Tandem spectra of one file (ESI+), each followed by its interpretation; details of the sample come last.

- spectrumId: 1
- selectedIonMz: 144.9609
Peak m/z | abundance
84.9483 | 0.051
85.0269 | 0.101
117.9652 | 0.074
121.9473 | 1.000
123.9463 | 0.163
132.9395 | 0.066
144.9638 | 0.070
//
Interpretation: Likely inorganic or metal-containing ion. Estimated probability 0.80. RT 468 s.

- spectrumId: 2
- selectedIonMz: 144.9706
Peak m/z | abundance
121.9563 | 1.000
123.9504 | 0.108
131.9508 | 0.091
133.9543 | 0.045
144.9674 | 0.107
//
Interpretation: Likely inorganic or metal-containing ion. Estimated probability 0.80. RT 527 s.

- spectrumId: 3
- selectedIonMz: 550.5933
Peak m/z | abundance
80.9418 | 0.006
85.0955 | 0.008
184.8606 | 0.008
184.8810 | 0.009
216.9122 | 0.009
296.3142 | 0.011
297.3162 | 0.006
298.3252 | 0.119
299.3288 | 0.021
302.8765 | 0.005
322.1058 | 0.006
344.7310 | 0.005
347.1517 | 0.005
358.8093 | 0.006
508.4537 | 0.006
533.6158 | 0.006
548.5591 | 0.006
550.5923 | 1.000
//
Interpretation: Formula candidates: C37H76NO+ 0.28. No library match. RT 541 s.

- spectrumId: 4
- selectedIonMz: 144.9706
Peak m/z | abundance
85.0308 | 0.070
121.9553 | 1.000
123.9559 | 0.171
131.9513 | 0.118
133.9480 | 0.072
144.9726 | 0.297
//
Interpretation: Likely inorganic or metal-containing ion. Estimated probability 0.80. RT 526 s.

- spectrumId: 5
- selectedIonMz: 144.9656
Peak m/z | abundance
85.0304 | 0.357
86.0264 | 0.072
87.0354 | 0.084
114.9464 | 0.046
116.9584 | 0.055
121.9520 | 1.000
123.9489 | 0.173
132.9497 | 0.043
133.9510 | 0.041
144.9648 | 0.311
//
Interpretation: Likely inorganic or metal-containing ion. Estimated probability 0.80. RT 496 s.

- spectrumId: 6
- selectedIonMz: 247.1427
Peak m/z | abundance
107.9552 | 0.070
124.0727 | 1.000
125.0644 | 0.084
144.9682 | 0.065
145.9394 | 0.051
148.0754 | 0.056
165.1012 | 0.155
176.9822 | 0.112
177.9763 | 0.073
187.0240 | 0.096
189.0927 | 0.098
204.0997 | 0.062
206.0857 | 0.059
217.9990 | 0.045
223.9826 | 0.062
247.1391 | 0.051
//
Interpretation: Best ion formula, uncertain: C12H20N2NaO2+. Another ion of the same compound would help confirm this. Estimated probability 0.85. RT 509 s.
Peaks:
124.0727: C5H11NNaO+ (loss of C7H9NO)
148.0754: C9H10NO+ (loss of C3H10NNaO)
204.0997: C10H15NNaO2+ (loss of C2H5N)
247.1391: C12H20N2NaO2+ precursor

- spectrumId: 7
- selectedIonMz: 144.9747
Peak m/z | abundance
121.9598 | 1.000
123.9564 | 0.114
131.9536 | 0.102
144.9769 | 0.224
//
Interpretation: Likely inorganic or metal-containing ion. Estimated probability 0.80. RT 561 s.

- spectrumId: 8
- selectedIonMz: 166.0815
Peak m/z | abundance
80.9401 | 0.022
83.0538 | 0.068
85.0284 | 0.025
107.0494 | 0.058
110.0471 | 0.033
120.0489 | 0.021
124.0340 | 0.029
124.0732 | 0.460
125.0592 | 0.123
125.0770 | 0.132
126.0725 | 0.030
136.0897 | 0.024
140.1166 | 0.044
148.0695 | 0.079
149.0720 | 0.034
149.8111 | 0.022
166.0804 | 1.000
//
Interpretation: Mass differences fit H2O to 148.0695. Formula: undetermined. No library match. RT 507 s.

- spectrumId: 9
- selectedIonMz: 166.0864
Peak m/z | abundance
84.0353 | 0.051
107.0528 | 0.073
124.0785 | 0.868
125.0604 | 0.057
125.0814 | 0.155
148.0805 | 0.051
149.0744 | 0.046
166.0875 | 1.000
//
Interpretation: Best ion formula, uncertain: C9H12NO2+. A better scan would help confirm this. RT 542 s.

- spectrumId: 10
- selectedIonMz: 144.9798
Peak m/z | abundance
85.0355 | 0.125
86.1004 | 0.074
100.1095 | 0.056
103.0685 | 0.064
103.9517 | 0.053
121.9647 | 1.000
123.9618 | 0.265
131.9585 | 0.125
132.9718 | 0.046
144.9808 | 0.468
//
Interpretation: Likely inorganic or metal-containing ion. Estimated probability 0.80. RT 594 s.

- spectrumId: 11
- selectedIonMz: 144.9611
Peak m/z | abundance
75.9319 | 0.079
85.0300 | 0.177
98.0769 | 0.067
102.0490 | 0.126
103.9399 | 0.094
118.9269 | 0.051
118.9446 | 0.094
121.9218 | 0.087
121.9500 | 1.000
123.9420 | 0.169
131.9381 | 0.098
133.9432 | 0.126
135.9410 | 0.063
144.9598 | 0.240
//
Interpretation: Likely inorganic or metal-containing ion. Estimated probability 0.80. RT 466 s.

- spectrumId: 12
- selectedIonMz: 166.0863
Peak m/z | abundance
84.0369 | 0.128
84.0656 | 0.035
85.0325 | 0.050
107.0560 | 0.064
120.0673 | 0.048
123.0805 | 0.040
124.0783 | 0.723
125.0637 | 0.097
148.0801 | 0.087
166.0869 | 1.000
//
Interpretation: Ion formula C9H12NO2+; adduct and structure open. A better scan would help confirm this. RT 540 s.

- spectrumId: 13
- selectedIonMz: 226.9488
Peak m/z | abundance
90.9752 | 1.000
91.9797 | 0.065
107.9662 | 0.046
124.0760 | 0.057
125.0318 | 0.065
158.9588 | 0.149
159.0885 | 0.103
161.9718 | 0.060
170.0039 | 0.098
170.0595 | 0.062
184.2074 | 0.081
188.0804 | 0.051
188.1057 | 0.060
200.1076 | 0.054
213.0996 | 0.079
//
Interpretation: Likely inorganic or metal-containing ion. A better scan would help confirm this. Estimated probability 0.78. RT 598 s.

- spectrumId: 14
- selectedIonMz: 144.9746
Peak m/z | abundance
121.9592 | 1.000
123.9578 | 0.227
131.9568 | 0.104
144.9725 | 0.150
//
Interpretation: Likely inorganic or metal-containing ion. Estimated probability 0.80. RT 559 s.

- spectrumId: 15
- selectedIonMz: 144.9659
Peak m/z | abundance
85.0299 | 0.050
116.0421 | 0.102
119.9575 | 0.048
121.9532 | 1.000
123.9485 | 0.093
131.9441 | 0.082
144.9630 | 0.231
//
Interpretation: Likely inorganic or metal-containing ion. Estimated probability 0.80. RT 496 s.

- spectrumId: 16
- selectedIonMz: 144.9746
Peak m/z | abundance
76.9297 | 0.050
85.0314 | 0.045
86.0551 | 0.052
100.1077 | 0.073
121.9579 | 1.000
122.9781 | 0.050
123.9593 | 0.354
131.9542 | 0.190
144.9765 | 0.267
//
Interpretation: Likely inorganic or metal-containing ion. Estimated probability 0.80. RT 560 s.

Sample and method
Organism listed for the study: Escherichia coli
Mass spectrometer: maXis 4G
Study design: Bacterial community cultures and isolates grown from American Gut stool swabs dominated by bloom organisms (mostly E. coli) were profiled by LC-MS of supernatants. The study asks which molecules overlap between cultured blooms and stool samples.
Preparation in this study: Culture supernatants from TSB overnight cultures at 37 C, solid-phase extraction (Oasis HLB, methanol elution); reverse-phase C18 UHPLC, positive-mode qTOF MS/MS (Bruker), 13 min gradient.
Extract: solid-phase extraction, methanol eluate
Material: culture supernatant
Medium: tryptic soy broth
Data set: AMG Bloom Attack
